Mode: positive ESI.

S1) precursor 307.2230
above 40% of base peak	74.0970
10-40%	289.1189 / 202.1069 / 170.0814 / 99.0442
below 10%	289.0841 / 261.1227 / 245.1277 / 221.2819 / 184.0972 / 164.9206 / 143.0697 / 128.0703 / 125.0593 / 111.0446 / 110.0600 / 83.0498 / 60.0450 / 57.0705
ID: Fragments with one fitting formula: 99.0442 C5H7O2+, 74.0970 C4H12N+, 57.0705 C4H9+. Tentative formulas, best first: C14H31N2O5+ (41% of fragment height). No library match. Observed at 67 s.

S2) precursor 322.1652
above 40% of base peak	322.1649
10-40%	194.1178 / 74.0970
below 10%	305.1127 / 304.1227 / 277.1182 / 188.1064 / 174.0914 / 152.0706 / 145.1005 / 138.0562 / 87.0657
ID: Best ion formula, uncertain: C17H24NO5+. (p = 0.51). Observed at 68 s.
Peak assignments: m/z 74.0970 C4H12N+ | m/z 138.0562 C7H8NO2+ | m/z 152.0706 C8H10NO2+ | m/z 174.0914 C11H12NO+ | m/z 194.1178 C11H16NO2+ | m/z 322.1649 precursor

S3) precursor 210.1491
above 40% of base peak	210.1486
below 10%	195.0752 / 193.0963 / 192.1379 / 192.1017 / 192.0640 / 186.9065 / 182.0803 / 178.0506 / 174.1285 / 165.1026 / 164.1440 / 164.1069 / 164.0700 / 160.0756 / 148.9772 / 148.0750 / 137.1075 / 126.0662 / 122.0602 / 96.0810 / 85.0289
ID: Composition C12H20NO2+; not identified further. A better scan would help confirm this. Observed at 68 s.

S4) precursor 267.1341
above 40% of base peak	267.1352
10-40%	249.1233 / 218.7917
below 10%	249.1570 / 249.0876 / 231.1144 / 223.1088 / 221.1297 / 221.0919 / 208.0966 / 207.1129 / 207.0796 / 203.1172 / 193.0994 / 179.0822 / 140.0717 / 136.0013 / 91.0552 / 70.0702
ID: C13H19N2O4+; most likely C13H18N2O4 as [M+H]+. No structure assigned. (p = 0.72). Observed at 68 s.
Chance of each structure for C13H18N2O4 [M+H]+: COc1cc(OC)nc(C2CCCCC2C(=O)O)n1 (0.26) | not listed (0.74)
Peak assignments: m/z 91.0552 C7H7+ | m/z 140.0717 C7H10NO2+ | m/z 179.0822 C9H11N2O2+ loss of C4H8O2 | m/z 207.1129 C11H15N2O2+ loss of C2H4O2 | m/z 208.0966 C11H14NO3+ loss of C2H5NO | m/z 221.0919 C11H13N2O3+ loss of C2H6O | m/z 221.1297 C12H17N2O2+ loss of CH2O2 | m/z 223.1088 C11H15N2O3+ loss of C2H4O | m/z 231.1144 C13H15N2O2+ loss of 2 H2O | m/z 249.1233 C13H17N2O3+ loss of H2O | m/z 267.1352 precursor

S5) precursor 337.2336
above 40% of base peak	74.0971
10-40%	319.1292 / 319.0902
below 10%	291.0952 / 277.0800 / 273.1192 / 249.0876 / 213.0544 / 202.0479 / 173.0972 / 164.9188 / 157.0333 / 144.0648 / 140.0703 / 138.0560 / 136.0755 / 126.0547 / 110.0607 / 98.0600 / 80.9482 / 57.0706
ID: Fragments with one fitting formula: 98.0600 C5H8NO+, 74.0971 C4H12N+. No confident formula. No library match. Observed at 69 s.

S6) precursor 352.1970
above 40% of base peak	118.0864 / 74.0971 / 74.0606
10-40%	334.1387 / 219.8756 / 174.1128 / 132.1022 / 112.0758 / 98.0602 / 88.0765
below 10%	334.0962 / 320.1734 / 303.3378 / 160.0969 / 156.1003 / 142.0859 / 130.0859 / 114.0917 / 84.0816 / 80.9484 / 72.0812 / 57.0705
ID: C15H30NO8+; most likely C15H29NO8 as [M+H]+. No structure assigned. Class: Organooxygen compounds. A better scan would help confirm this. (p = 0.88). Observed at 69 s.
Peak assignments: m/z 57.0705 C4H9+ | m/z 72.0812 C4H10N+ | m/z 74.0606 C3H8NO+ | m/z 74.0971 C4H12N+ | m/z 84.0816 C5H10N+ | m/z 88.0765 C4H10NO+ | m/z 98.0602 C5H8NO+ | m/z 112.0758 C6H10NO+ | m/z 114.0917 C6H12NO+ | m/z 118.0864 C5H12NO2+ | m/z 130.0859 C6H12NO2+ | m/z 132.1022 C6H14NO2+ | m/z 142.0859 C7H12NO2+ | m/z 160.0969 C7H14NO3+ | m/z 174.1128 C8H16NO3+

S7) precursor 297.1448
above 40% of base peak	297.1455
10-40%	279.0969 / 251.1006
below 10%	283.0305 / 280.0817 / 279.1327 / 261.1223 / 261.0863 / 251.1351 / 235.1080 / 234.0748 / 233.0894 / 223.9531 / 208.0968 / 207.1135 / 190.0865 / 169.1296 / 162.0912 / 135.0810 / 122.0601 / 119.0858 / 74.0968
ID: Best ion formula, uncertain: C14H21N2O5+. Another ion of the same compound would help confirm this. Observed at 69 s.

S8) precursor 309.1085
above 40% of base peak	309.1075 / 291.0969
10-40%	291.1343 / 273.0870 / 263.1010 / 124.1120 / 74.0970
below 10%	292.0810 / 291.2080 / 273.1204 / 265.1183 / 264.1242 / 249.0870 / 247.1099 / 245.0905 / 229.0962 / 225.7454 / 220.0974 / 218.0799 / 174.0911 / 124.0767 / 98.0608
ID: C14H17N2O6+; most likely C14H16N2O6 as [M+H]+. No structure assigned. Observed at 72 s.

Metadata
Source given for the study: environmental samples
Mass spectrometer: Q Exactive
Material: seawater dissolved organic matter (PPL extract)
Method: LC-MS/MS positive mode, Q Exactive
Setting: CTD cast seawater
Study: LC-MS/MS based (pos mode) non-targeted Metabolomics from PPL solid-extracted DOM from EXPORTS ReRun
Tags: dom, EXPORTS, Marine Metabolomics
